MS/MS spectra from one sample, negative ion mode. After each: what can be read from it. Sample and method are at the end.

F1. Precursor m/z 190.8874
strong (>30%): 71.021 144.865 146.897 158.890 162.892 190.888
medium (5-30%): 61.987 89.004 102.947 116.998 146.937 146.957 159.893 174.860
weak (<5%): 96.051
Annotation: Reads as inorganic or metal-containing ion. The spectrum may be mixed. It comes off at 27.5 min. Energy setting: 21.5.

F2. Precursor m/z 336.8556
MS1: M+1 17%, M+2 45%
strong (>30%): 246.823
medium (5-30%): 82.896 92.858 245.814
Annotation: Reads as inorganic or metal-containing ion. It comes off at 27.5 min. Energy setting: 21.5.

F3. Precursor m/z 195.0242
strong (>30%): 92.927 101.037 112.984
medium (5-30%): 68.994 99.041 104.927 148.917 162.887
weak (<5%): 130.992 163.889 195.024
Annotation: Reads as inorganic or metal-containing ion. The spectrum may be mixed. It comes off at 27.5 min. Energy setting: 21.5.

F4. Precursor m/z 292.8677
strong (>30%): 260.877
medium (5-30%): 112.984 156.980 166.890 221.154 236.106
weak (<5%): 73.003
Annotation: Reads as inorganic or metal-containing ion. The spectrum may be mixed. It comes off at 27.5 min. Energy setting: 21.5.

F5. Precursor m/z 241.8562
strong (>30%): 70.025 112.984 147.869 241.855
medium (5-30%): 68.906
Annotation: Reads as inorganic or metal-containing ion. It comes off at 27.5 min. Energy setting: 21.5.

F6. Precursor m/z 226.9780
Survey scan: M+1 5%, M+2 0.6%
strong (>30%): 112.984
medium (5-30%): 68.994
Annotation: Reads as inorganic or metal-containing ion. A better scan would help confirm this. It comes off at 27.5 min. Energy setting: 21.5.

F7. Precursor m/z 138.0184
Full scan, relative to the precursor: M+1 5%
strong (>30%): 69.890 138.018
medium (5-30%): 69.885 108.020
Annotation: Reads as inorganic or metal-containing ion. A better scan would help confirm this. It comes off at 27.5 min. Energy setting: 21.5.

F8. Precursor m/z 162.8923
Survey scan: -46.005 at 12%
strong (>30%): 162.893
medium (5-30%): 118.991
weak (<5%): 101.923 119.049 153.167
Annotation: Reads as inorganic or metal-containing ion. A better scan would help confirm this. It comes off at 27.5 min. Energy setting: 21.5.

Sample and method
Organism or sample type: Solanum lycopersicum
MS platform: Thermo Q Exactive Plus Orbitrap
Extract: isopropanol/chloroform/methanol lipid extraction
Method: C30 reversed phase, negative mode
Treatment: hypoxia (48 h waterlogging)
Strain: Moneymaker
Material: roots
Run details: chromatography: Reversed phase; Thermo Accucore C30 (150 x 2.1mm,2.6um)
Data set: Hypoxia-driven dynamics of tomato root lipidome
